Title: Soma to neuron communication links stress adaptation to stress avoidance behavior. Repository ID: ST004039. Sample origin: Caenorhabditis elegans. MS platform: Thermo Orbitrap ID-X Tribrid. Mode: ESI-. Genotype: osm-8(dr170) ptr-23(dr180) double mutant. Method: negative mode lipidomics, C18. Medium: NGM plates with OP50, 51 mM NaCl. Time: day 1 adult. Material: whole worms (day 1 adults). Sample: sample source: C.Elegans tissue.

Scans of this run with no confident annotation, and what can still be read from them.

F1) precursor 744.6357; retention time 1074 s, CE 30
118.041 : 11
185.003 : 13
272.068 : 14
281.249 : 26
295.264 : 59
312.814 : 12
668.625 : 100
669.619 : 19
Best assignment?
Best ion formula, uncertain: C43H86NO8-. Another ion of the same compound would help confirm this.

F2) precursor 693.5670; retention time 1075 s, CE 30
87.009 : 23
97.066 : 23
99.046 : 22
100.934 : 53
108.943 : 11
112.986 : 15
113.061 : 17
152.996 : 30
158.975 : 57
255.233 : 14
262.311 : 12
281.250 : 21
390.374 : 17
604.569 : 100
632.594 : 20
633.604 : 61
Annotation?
Best ion formula, uncertain: C42H77O7-. Some main peaks are unassigned, so the spectrum may be mixed.

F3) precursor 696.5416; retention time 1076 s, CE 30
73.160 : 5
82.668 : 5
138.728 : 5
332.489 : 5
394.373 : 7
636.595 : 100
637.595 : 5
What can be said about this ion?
Likely inorganic or metal-containing ion. The spectrum may be mixed.

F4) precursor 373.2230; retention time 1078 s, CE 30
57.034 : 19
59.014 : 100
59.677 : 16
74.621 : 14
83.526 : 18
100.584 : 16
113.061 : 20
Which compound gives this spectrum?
The ion is C19H33O7-. The spectrum may be mixed.
Assigned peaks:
113.061: C6H9O2-
59.014: C2H3O2-
57.034: C3H5O-

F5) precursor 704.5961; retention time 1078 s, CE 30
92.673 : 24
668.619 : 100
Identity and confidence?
Probably Cer 41:0;O4, C41H83NO5, as [M+Cl]-. Another ion of the same compound would help confirm this.
Assigned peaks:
668.619: C41H82NO5- (loss of HCl)

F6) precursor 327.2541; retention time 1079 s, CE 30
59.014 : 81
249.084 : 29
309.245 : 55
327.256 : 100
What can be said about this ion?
The ion is C19H35O4-. The spectrum may be mixed.

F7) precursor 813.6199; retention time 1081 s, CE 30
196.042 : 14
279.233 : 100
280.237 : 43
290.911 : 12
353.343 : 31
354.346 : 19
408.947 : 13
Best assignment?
Best ion formula, uncertain: C46H87NO8P-.

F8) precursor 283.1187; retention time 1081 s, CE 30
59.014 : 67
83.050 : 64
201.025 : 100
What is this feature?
Best ion formula, uncertain: C14H19O6-. A better scan would help confirm this. The spectrum may be mixed.
Assigned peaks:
83.050: C5H7O-
59.014: C2H3O2-

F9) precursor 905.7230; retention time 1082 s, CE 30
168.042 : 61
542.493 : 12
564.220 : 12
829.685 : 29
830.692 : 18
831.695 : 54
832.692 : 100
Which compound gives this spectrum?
Losses from the precursor: C2H5NO2 to 830.692.

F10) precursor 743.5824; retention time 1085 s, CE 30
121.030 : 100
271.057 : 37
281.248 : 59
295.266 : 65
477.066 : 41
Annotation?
Best ion formula, uncertain: C46H79O7-.
Assigned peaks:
281.248: C18H33O2-
121.030: C7H5O2-

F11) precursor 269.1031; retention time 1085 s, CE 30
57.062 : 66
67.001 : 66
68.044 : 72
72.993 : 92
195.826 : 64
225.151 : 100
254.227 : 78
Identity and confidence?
Best ion formula, uncertain: C13H17O6-. A better scan would help confirm this. The spectrum may be mixed.

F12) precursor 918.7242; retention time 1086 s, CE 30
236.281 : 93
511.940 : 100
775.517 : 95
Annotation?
The ion is C51H100NO12-. A better scan would help confirm this. Some main peaks are unassigned, so the spectrum may be mixed.

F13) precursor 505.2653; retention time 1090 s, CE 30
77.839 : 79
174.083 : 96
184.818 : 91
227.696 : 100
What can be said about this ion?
Best ion formula, uncertain: C24H41O11-. Another ion of the same compound would help confirm this. Some main peaks are unassigned, so the spectrum may be mixed.

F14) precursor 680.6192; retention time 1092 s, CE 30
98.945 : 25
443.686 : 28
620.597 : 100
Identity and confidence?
Probably Cer 40:1;O2, C40H79NO3, as [M+CH3COO]-.
Assigned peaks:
620.597: C40H78NO3- (loss of C2H4O2)

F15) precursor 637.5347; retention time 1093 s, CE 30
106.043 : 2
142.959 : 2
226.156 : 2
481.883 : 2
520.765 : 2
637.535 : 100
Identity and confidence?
[M-H]- of C46H70O; best candidate, uncertain: 2-octaprenylphenol, CC(C)=CCCC(C)=CCCC(C)=CCCC(C)=CCCC(C)=CCCC(C)=CCCC(C)=CCCC(C)=CCc1ccccc1O.

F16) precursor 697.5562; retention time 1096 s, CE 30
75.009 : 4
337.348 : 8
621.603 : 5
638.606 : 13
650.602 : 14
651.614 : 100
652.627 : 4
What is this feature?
Likely inorganic or metal-containing ion. The spectrum may be mixed.

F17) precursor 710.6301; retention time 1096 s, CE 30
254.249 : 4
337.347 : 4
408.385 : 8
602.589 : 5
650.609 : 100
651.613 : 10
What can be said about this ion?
Tentatively the lipid Cer 41:1;O3 (C41H81NO4, [M+CH3COO]-).
Assigned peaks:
650.609: C41H80NO4- (loss of C2H4O2)
602.589: C40H76NO2-
408.385: C26H50NO2-
337.347: C23H45O-
254.249: C16H32NO-

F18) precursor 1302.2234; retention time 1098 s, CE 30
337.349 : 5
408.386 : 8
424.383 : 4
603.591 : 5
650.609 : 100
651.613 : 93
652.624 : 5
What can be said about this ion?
Best ion formula, uncertain: C82H161N2O8-. Some main peaks are unassigned, so the spectrum may be mixed.

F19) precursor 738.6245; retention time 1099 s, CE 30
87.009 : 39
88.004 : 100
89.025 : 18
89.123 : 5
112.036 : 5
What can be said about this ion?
Candidate ion formulas, none certain: C44H84NO7- (score 0.87, explains 82%). The first would be C42H81NO5 as [M+CH3COO]-. Under C44H84NO7-: fragments: 89.025 C3H5O3-, 88.004 C2H2NO3-, 87.009 C3H3O3-.

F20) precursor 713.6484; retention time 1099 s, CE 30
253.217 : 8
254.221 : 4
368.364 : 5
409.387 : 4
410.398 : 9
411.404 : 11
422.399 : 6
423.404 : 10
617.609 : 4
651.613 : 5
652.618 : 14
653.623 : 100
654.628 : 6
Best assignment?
The ion is C43H86NO6-. The selected precursor is its M+1 isotope peak. The spectrum may be mixed.

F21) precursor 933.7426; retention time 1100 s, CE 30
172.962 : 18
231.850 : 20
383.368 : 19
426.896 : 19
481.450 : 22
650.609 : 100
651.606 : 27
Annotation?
Probably HexCer 44:0;O4, C50H99NO10, as [M+CH3COO]-. The selected precursor is its M+1 isotope peak.

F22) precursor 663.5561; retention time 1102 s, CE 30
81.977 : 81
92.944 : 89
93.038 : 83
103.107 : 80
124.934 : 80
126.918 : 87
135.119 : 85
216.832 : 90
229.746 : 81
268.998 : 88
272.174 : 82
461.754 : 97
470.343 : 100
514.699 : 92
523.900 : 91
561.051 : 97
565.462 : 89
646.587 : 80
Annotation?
Likely inorganic or metal-containing ion.

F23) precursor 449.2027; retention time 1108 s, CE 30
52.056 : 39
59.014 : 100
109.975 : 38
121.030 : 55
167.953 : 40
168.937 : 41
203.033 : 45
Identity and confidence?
Best ion formula, uncertain: C20H33O11-. Another ion of the same compound would help confirm this. The spectrum may be mixed.

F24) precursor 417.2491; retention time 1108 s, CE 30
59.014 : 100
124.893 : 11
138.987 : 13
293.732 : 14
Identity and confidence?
Best ion formula, uncertain: C21H37O8-. The spectrum may be mixed.
Assigned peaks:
138.987: C2H3O7-
59.014: C2H3O2-

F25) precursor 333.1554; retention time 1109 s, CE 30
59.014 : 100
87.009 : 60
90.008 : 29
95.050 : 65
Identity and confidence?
Best ion formula, uncertain: C15H25O8-.
Assigned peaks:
95.050: C6H7O-
87.009: C3H3O3-
59.014: C2H3O2-
